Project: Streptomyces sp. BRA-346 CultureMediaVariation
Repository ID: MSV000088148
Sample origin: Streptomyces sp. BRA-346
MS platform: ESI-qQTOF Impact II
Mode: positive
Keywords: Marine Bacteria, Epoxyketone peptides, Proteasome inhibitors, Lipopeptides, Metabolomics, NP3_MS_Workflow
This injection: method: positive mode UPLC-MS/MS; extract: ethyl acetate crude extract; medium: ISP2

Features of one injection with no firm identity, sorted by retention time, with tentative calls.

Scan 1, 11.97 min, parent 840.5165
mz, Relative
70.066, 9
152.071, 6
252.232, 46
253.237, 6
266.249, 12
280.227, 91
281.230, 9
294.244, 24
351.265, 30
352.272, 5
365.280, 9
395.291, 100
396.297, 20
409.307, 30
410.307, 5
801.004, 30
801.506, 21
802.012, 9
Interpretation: Fragments with one fitting formula: 152.071 C8H10NO2+, 70.066 C4H8N+. No formula scored well. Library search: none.

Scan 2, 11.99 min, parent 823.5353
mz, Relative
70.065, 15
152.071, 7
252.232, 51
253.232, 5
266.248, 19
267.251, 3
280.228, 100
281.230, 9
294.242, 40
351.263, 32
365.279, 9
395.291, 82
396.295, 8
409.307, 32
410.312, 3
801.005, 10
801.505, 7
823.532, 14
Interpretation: Fragments with one fitting formula: 152.071 C8H10NO2+, 70.065 C4H8N+. No formula scored well. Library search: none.

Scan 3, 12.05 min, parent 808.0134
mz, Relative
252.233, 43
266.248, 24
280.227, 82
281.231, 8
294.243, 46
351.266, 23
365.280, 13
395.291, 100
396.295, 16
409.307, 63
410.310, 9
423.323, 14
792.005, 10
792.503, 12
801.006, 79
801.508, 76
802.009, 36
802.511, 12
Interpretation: No formula scored well. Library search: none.

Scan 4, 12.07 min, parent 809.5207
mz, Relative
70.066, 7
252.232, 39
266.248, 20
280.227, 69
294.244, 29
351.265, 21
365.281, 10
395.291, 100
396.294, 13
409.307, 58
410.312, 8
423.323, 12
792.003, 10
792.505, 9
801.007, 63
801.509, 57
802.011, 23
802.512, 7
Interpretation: Fragments with one fitting formula: 70.066 C4H8N+. No formula scored well. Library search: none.

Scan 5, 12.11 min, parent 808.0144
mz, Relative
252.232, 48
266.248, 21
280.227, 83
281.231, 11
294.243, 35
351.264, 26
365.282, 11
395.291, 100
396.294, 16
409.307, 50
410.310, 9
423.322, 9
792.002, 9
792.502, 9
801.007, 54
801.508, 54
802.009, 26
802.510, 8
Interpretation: No formula scored well. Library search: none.

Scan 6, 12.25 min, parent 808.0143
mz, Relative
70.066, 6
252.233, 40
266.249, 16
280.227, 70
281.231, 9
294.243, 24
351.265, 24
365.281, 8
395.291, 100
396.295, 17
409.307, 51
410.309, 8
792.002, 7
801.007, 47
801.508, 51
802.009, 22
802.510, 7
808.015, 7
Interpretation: Fragments with one fitting formula: 70.066 C4H8N+. No formula scored well. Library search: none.

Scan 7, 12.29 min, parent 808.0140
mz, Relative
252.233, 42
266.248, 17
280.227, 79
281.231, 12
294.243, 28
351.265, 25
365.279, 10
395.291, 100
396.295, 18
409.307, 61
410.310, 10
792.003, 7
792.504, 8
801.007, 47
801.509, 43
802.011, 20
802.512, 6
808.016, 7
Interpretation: No formula scored well. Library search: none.

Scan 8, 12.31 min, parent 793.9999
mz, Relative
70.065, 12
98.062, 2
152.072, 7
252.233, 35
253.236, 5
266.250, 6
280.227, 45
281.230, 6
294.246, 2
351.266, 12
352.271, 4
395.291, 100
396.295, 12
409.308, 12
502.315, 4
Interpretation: Fragments with one fitting formula: 152.072 C8H10NO2+, 70.065 C4H8N+. No formula scored well. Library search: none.

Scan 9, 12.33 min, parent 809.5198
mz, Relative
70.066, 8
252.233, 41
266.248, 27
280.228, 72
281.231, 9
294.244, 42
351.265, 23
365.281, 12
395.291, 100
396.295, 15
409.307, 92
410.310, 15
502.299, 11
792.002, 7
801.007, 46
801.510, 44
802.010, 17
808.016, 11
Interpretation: Fragments with one fitting formula: 70.066 C4H8N+. No formula scored well. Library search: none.

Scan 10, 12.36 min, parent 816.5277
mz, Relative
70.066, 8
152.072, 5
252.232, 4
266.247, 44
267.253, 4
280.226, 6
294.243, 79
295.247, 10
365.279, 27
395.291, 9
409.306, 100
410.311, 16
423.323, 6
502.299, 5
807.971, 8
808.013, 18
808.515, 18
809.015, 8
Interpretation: Fragments with one fitting formula: 152.072 C8H10NO2+, 70.066 C4H8N+. No formula scored well. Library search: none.

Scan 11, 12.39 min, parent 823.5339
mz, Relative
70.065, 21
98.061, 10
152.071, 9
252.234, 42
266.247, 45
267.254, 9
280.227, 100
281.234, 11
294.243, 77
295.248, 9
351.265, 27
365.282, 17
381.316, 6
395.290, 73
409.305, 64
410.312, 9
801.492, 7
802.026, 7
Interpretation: Fragments with one fitting formula: 152.071 C8H10NO2+, 98.061 C5H8NO+, 70.065 C4H8N+. No formula scored well. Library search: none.

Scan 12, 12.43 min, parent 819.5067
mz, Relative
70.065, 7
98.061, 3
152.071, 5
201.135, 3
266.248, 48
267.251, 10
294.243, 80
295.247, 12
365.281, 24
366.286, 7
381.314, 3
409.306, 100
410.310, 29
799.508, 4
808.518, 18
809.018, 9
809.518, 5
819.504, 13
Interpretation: Fragments with one fitting formula: 152.071 C8H10NO2+, 70.065 C4H8N+. No formula scored well. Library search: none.

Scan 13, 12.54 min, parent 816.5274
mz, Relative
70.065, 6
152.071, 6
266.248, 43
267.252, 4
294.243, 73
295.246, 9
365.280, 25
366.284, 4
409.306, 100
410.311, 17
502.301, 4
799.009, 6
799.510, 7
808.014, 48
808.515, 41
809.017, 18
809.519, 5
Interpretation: Fragments with one fitting formula: 152.071 C8H10NO2+, 70.065 C4H8N+. No formula scored well. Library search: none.

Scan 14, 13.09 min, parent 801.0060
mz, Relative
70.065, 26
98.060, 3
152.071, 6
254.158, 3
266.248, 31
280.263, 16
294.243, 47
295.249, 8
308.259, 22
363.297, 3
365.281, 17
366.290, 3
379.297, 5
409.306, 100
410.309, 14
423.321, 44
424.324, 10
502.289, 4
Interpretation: Fragments with one fitting formula: 152.071 C8H10NO2+, 70.065 C4H8N+. No formula scored well. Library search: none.

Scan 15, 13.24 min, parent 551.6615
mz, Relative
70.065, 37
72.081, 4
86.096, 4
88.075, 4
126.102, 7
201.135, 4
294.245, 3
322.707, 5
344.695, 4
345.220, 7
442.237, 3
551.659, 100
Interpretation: Fragments with one fitting formula: 126.102 C6H12N3+, 88.075 C4H10NO+, 86.096 C5H12N+, 72.081 C4H10N+, 70.065 C4H8N+. No formula scored well. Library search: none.

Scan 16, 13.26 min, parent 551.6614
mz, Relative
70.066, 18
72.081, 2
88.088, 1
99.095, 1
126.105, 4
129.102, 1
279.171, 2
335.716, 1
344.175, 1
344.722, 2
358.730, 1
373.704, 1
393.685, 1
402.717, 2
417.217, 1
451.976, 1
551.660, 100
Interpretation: Fragments with one fitting formula: 72.081 C4H10N+, 70.066 C4H8N+. No formula scored well. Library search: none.

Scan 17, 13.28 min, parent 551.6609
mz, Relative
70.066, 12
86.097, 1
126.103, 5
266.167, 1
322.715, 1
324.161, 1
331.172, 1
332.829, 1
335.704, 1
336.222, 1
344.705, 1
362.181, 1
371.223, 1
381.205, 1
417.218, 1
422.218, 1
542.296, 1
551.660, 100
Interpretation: Fragments with one fitting formula: 86.097 C5H12N+, 70.066 C4H8N+. No formula scored well. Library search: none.

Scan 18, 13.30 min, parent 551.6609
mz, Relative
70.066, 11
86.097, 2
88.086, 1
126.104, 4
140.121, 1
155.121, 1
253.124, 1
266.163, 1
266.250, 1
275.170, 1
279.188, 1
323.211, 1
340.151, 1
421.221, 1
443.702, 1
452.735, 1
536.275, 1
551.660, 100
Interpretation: Fragments with one fitting formula: 88.086 C3H10N3+, 86.097 C5H12N+, 70.066 C4H8N+. No formula scored well. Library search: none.

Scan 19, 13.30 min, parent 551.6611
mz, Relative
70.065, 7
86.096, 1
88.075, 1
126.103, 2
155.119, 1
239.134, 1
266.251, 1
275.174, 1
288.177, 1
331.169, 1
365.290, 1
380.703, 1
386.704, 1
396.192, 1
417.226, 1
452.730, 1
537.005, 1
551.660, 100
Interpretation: Fragments with one fitting formula: 155.119 C8H15N2O+, 88.075 C4H10NO+, 86.096 C5H12N+, 70.065 C4H8N+. No formula scored well. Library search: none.

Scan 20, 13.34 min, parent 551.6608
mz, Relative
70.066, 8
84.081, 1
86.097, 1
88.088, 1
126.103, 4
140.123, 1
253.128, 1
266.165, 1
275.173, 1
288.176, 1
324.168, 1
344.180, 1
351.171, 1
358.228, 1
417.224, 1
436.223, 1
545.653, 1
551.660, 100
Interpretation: Fragments with one fitting formula: 86.097 C5H12N+, 84.081 C5H10N+, 70.066 C4H8N+. No formula scored well. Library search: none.

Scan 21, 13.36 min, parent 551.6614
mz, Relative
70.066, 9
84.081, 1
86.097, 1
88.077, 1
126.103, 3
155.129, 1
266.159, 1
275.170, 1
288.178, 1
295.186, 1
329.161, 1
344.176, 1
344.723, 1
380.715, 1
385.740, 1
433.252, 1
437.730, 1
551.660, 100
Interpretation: Fragments with one fitting formula: 86.097 C5H12N+, 84.081 C5H10N+, 70.066 C4H8N+. No formula scored well. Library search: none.

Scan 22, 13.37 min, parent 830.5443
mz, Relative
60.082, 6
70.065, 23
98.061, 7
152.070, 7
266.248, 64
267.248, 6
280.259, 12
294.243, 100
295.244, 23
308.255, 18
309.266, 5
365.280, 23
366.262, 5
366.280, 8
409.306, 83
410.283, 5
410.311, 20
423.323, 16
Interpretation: Fragments with one fitting formula: 98.061 C5H8NO+, 70.065 C4H8N+. No formula scored well. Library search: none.

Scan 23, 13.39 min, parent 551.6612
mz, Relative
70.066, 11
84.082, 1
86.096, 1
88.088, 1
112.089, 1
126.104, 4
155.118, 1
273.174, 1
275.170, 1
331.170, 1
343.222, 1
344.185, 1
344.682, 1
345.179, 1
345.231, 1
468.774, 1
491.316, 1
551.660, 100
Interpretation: Fragments with one fitting formula: 155.118 C8H15N2O+, 86.096 C5H12N+, 70.066 C4H8N+. No formula scored well. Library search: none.

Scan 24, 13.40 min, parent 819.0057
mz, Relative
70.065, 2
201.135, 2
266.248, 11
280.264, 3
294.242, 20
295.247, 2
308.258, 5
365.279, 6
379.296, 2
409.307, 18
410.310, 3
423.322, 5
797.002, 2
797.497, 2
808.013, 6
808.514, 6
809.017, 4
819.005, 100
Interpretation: Fragments with one fitting formula: 70.065 C4H8N+. No formula scored well. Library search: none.

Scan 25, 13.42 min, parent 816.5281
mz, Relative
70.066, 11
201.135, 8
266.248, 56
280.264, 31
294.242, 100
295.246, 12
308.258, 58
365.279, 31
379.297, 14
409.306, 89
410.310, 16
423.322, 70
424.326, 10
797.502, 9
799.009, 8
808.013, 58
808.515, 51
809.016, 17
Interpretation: Fragments with one fitting formula: 70.066 C4H8N+. No formula scored well. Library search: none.
